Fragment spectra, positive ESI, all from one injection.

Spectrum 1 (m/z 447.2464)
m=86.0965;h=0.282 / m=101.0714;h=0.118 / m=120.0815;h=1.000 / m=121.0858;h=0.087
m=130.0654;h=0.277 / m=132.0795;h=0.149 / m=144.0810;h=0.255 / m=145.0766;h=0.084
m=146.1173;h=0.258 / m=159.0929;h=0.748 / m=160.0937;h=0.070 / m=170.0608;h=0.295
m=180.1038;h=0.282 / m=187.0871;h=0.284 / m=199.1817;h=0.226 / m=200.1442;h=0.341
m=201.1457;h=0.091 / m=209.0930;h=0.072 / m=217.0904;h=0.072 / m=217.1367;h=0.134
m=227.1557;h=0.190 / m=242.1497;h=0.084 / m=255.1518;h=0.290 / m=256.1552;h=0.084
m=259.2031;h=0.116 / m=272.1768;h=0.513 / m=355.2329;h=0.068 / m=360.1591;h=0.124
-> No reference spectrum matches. No confident formula. Small ions: 144.0810 C10H10N+, 130.0654 C9H8N+, 101.0714 C4H9N2O+, 86.0965 C5H12N+. RT = 272 s

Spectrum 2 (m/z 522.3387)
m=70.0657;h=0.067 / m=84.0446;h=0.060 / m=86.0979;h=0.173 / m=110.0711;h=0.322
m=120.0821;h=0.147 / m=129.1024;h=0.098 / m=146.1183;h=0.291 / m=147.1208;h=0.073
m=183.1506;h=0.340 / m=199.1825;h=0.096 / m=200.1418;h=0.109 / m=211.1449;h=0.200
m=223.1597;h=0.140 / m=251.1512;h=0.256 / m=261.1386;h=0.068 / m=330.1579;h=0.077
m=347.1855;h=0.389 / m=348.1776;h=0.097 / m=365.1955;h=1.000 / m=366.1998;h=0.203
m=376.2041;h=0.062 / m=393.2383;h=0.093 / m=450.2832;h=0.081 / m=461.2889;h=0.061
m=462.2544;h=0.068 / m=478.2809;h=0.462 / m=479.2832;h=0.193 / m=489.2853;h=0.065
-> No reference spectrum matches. No confident formula. Small ions: 146.1183 C7H16NO2+, 110.0711 C5H8N3+, 84.0446 C4H6NO+, 70.0657 C4H8N+. RT = 286 s

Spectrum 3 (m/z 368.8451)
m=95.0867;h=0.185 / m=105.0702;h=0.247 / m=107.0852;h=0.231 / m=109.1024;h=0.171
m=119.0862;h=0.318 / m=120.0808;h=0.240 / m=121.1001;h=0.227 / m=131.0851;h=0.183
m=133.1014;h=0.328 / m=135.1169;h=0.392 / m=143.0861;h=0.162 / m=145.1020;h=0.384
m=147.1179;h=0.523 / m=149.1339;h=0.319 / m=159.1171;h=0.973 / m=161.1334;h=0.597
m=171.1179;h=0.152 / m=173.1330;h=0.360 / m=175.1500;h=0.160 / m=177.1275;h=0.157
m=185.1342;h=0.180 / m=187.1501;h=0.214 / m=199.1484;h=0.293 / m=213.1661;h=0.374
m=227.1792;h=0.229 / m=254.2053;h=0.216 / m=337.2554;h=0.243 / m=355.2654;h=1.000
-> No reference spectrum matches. No confident formula. Small ions: 161.1334 C12H17+, 159.1171 C12H15+, 149.1339 C11H17+, 147.1179 C11H15+, 145.1020 C11H13+, 143.0861 C11H11+, 135.1169 C10H15+, 133.1014 C10H13+, 119.0862 C9H11+, 109.1024 C8H13+, 107.0852 C8H11+, 105.0702 C8H9+, 95.0867 C7H11+. RT = 287 s

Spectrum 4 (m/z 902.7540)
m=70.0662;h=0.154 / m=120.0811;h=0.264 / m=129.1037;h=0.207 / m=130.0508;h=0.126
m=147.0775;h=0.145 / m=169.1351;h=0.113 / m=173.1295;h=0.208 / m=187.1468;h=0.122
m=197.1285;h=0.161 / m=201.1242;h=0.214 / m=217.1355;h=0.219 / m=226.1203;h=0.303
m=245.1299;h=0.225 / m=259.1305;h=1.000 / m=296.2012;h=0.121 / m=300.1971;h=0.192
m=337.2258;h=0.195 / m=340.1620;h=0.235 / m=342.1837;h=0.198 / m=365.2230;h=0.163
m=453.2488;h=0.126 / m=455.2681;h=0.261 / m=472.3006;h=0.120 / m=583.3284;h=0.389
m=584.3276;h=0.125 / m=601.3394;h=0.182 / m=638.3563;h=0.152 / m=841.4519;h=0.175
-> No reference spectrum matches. No confident formula. Small ions: 169.1351 C9H17N2O+, 130.0508 C5H8NO3+, 70.0662 C4H8N+. RT = 292 s

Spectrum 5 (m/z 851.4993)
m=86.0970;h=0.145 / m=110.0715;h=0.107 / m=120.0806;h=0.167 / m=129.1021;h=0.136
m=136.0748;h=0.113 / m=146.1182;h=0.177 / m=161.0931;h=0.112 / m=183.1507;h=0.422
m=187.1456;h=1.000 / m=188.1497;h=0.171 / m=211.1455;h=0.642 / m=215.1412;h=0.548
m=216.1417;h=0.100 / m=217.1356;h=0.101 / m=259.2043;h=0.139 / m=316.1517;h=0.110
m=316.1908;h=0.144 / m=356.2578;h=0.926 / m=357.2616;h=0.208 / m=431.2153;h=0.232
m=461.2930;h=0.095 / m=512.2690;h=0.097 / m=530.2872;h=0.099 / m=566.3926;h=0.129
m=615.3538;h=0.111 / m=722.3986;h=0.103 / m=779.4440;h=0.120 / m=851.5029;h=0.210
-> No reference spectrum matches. No confident formula. Small ions: 86.0970 C5H12N+. RT = 293 s

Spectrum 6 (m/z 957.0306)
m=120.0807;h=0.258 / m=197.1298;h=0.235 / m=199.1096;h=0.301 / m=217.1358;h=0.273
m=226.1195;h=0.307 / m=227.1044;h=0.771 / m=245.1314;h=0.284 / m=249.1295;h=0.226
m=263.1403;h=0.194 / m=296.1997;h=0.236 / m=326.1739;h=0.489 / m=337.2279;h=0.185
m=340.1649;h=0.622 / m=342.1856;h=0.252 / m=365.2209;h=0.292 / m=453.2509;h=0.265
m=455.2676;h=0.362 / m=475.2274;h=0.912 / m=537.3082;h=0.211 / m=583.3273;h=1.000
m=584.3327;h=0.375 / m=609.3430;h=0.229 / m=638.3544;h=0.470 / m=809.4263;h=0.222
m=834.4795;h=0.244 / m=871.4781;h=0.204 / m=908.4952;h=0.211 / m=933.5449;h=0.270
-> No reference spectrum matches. No confident formula. RT = 295 s

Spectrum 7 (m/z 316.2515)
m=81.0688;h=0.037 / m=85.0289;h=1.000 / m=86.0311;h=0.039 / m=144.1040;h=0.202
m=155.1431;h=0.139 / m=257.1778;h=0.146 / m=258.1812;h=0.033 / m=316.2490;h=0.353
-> Tentative composition C17H34NO4+. This spectrum alone may not be enough to confirm it. (p = 0.60). RT = 296 s.
Peak assignments: 85.0289 = C4H5O2+ | 155.1431 = C10H19O+ (C7H15NO3 lost) | 316.2490 = precursor

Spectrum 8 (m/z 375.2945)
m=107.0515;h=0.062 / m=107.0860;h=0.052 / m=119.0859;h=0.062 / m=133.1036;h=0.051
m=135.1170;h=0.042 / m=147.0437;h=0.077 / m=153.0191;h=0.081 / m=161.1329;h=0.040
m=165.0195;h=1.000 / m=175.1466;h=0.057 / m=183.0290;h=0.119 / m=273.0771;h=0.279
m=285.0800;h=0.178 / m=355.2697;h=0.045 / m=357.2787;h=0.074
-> Ion formula C24H39O3+; adduct and structure open. This scan alone may not settle the call. Some main peaks are unassigned, so the spectrum may be mixed. RT = 323 s

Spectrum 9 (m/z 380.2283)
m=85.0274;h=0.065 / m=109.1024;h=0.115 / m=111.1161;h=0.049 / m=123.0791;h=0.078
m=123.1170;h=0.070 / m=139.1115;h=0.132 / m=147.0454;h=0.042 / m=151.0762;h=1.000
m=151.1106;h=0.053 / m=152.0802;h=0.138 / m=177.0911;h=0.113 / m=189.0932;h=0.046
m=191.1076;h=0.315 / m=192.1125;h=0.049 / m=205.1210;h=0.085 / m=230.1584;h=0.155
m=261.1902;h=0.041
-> Ion C21H34NO3S+, likely [M+H]+ of C21H33NO3S; structure open. Likely class: Benzopyrans. (p = 0.90). RT = 339 s.
Peak assignments: 109.1024 = C8H13+ | 111.1161 = C8H15+ | 123.1170 = C9H15+ | 139.1115 = C9H15O+ | 147.0454 = C9H7O2+ | 151.0762 = C9H11O2+ | 177.0911 = C11H13O2+ | 191.1076 = C12H15O2+ (C9H19NOS lost) | 230.1584 = C12H24NOS+ (C9H10O2 lost) | 261.1902 = C14H29O2S+ (C7H5NO lost)
Ranked candidates for C21H33NO3S [M+H]+: CSCCNC(=O)C(C)CCCC1(C)CCc2cc(O)c(C)c(C)c2O1 (in silico) (0.20) | something else (0.80)

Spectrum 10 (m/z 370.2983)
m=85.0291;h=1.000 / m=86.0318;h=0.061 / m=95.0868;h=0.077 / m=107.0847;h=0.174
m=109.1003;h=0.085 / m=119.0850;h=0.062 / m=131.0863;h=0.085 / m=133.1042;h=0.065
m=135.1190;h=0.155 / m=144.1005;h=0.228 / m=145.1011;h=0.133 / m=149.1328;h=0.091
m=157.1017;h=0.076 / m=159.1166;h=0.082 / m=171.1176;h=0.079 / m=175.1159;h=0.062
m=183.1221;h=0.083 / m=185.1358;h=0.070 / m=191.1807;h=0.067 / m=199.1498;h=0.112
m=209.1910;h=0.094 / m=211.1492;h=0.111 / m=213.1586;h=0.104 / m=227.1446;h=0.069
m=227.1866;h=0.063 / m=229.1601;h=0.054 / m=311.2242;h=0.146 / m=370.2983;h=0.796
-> A weak lead: CAR 14:1, C21H40NO4, [M]+. (p = 0.58). RT = 357 s.
Peak assignments: 85.0291 = C4H5O2+ | 95.0868 = C7H11+ | 107.0847 = C8H11+ | 109.1003 = C8H13+ | 119.0850 = C9H11+ | 131.0863 = C10H11+ | 145.1011 = C11H13+ | 149.1328 = C11H17+ | 157.1017 = C12H13+ | 159.1166 = C12H15+ | 171.1176 = C13H15+ (C8H25NO4 lost) | 191.1807 = C14H23+ (C7H17NO4 lost) | 199.1498 = C15H19+ (C6H21NO4 lost) | 209.1910 = C14H25O+ (C7H15NO3 lost) | 311.2242 = C18H31O4+ (C3H9N lost) | 370.2983 = precursor

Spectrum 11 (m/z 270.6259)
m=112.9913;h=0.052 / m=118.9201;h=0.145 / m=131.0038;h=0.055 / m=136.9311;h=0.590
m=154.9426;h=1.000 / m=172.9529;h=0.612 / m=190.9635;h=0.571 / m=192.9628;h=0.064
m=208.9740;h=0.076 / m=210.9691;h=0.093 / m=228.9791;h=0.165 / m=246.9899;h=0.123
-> Reads as inorganic or metal-containing ion. (p = 0.80). RT = 372 s

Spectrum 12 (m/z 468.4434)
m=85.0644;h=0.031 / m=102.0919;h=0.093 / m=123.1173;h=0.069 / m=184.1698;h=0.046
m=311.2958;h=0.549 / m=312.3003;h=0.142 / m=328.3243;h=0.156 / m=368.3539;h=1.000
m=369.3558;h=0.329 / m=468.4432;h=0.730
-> Tentatively CCCCCCCCCCCCCCCCCC(=O)OCCN1C(C)(C)CC(O)CC1(C)C or a related isomer (C29H57NO3, [M+H]+). Likely class: Fatty Acyls. (p = 0.63). RT = 495 s.
Peak assignments: 102.0919 = C5H12NO+ | 123.1173 = C9H15+ | 184.1698 = C11H22NO+ | 311.2958 = C20H39O2+ (C9H19NO lost) | 368.3539 = C23H46NO2+ (C6H12O lost) | 468.4432 = precursor
Ranked candidates for C29H57NO3 [M+H]+: CCCCCCCCCCCCCCCCCC(=O)OCCN1C(C)(C)CC(O)CC1(C)C (0.63) | something else (0.37)

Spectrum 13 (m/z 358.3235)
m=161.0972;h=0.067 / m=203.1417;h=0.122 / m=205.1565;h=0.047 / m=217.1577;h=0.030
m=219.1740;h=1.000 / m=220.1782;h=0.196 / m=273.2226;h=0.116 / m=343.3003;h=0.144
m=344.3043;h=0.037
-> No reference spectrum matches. Tentative formulas, best first: C23H40N3+ (score 0.27, explains 61%). RT = 624 s

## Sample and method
Species: Mus musculus
Mass spectrometer: impact
Method: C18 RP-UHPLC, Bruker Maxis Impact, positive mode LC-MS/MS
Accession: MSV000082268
